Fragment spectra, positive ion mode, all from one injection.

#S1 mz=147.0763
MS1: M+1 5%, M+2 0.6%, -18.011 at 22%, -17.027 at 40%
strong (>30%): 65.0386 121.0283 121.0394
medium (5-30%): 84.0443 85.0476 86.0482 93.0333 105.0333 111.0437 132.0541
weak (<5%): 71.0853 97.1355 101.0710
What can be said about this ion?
Ion C5H11N2O3+, likely [M+H]+ of C5H10N2O3; structure open. Much of the strong signal is not assigned to this ion. Observed at 8.9 min. Energy setting: 40.

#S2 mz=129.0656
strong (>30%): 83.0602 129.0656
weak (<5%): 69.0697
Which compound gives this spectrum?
Losses from the precursor: CH2O2 to 83.0602. Ion C5H9N2O2+, likely [M+H]+ of C5H8N2O2; structure open. Class: Carboxylic acids and derivatives. Estimated probability 0.76. Observed at 8.7 min. Energy setting: 40.

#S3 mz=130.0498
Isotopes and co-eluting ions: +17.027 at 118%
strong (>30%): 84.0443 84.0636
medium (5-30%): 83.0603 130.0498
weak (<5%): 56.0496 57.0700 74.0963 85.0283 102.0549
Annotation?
Losses from the precursor: CH2O2 to 84.0443. Ion C5H8NO3+, likely [M+H]+ of C5H7NO3; structure open. A better scan would help confirm this. Estimated probability 0.84. Observed at 8.8 min. Energy setting: 40.
Possible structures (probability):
Pyroglutamic acid, O=C1CCC(C(=O)O)N1 as [M+H]+, p=0.19
glutamic acid, NC(CCC(=O)O)C(=O)O as [M+H-H2O]+, p=0.05
4-Oxoproline, O=C1CNC(C(=O)O)C1 as [M+H]+, p=0.05
not listed, p=0.71

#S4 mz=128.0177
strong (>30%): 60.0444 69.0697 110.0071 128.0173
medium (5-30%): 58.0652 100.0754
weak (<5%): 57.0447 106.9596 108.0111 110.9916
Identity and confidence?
Losses from the precursor: H2O to 110.0071. Formula: undetermined. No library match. The spectrum may be mixed. Observed at 8.7 min. Energy setting: 40.

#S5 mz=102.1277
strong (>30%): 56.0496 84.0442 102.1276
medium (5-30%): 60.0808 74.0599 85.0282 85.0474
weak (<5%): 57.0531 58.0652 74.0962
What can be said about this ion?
Composition C6H16N+; not identified further. Much of the strong signal is not assigned to this ion. The spectrum may be mixed. Observed at 8.9 min. Energy setting: 40.

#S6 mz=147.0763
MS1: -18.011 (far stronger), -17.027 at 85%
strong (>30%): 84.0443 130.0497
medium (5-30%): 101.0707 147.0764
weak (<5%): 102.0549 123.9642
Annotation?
Losses from the precursor: NH3 to 130.0497. Likely Glutamine, NC(=O)CCC(N)C(=O)O (C5H10N2O3, [M+H]+). Class: Carboxylic acids and derivatives. Estimated probability 0.76. Observed at 8.8 min. Energy setting: 40.
Possible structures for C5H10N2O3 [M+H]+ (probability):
Glutamine, NC(=O)CCC(N)C(=O)O, p=0.76
not listed, p=0.24

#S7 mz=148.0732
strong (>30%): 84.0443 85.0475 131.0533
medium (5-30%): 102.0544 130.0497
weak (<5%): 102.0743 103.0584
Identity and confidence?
Small ions: 84.0443 C4H6NO+. Often a marker: 84.0443 (glutamate or glutamine fragment); isomers are possible. Formula: undetermined. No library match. The spectrum may be mixed. Observed at 8.9 min. Energy setting: 40.

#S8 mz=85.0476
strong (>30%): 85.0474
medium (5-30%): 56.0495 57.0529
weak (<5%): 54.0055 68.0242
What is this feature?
Losses from the precursor: CO to 57.0529. Composition C4H6NO+; not identified further. What was isolated is the M+1 isotope of that ion. Observed at 8.9 min. Energy setting: 40.

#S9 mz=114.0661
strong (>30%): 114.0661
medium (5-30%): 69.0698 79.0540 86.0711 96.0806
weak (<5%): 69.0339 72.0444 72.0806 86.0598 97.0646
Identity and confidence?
Losses from the precursor: CO to 86.0711. Composition C4H8N3O+; not identified further. A better scan would help confirm this. The spectrum may be mixed. Observed at 8.9 min. Energy setting: 40.

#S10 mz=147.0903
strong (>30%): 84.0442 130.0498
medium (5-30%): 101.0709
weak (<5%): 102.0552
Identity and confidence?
Formula: undetermined. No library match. The spectrum may be mixed. Observed at 8.9 min. Energy setting: 40.

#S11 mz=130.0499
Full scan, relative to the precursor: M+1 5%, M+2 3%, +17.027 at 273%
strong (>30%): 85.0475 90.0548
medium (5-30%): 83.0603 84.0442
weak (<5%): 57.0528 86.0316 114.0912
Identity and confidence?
Losses from the precursor: CH2O2 to 84.0442. Composition C5H8NO3+; not identified further. Much of the strong signal is not assigned to this ion. Observed at 8.9 min. Energy setting: 40.

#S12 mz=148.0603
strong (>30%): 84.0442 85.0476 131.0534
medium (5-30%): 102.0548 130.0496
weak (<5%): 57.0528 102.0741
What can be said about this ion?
Losses from the precursor: CH2O2 + H2O to 84.0442. Assigned ions: 130.0496 C5H8NO3+, 102.0548 C4H8NO2+, 84.0442 C4H6NO+. Composition C5H10NO4+; not identified further. May be an in-source fragment. Much of the strong signal is not assigned to this ion. The spectrum may be mixed. Observed at 8.9 min. Energy setting: 40.

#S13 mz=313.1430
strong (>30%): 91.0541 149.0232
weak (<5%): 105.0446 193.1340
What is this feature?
Peaks explained: 149.0232 C8H5O3+, 91.0541 C7H7+. [M+H]+ of C19H20O4; probably Benzyl butyl phthalate, CCCCOC(=O)c1ccccc1C(=O)OCc1ccccc1 or a near isomer. Class: Benzene and substituted derivatives. Estimated probability 0.86. Observed at 8.8 min. Energy setting: 40.
Possible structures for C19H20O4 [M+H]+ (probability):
Benzyl butyl phthalate, CCCCOC(=O)c1ccccc1C(=O)OCc1ccccc1, p=0.86
not listed, p=0.14

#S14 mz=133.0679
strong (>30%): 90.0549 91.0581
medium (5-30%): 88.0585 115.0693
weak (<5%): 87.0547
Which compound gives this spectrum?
Losses from the precursor: C2H2O to 91.0581. Formula: undetermined. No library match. The spectrum may be mixed. Observed at 8.9 min. Energy setting: 40.

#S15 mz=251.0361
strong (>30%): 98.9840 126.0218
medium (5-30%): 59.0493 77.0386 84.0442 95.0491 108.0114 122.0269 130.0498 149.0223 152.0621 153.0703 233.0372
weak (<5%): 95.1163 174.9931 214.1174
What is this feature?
The ion at 126.0218 would be the monomer if this is a proton-bound dimer. Small ions: 95.0491 C6H7O+, 77.0386 C6H5+. Formula: undetermined. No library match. Observed at 8.7 min. Energy setting: 40.

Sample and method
Mass spectrometer: Thermo Q Exactive HF-X Orbitrap
Run details: method: data-dependent MS/MS, positive mode; run type: pooled QC; chromatography: HILIC; SeQuant ZIC- pHILIC (150 x 2.1mm,5um); material: Brain
Dataset: Balancing brain metabolic states during sickness and recovery sleep
Repository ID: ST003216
